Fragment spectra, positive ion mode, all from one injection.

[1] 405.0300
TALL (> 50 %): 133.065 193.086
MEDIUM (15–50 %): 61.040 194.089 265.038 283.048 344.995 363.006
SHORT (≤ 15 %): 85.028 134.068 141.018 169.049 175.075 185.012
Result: Small ions: 85.028 C4H5O2+. Formula: undetermined. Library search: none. Retention time: 1.0 min.

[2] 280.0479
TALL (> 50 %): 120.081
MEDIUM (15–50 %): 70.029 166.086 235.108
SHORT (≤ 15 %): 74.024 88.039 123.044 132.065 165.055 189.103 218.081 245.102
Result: Small ions: 132.065 C5H10NO3+, 123.044 C7H7O2+, 120.081 C8H10N+, 74.024 C2H4NO2+, 70.029 C3H4NO+. Formula: undetermined. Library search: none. Retention time: 1.0 min.

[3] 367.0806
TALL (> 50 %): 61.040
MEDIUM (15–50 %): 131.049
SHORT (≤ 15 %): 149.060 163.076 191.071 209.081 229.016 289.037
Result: Ranked ion formulas (unconfirmed): C12H19N2O9S+ (score 0.74, explains 100%). Top candidate: [M+H]+ of C12H18N2O9S. If C12H19N2O9S+: fragments: 289.037 C11H13O7S+, 229.016 C9H9O5S+, 209.081 C11H13O4+, 191.071 C11H11O3+, 149.060 C9H9O2+, 131.049 C9H7O+. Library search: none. Retention time: 1.0 min.

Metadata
Organism or sample type: Homo sapiens
MS platform: Q Exactive
Preparation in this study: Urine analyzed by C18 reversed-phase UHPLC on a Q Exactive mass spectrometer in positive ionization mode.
Method: C18 RP-UHPLC positive mode, Q Exactive
Clinical group: healthy
Material: urine
Title: SEED Grants - - Urine
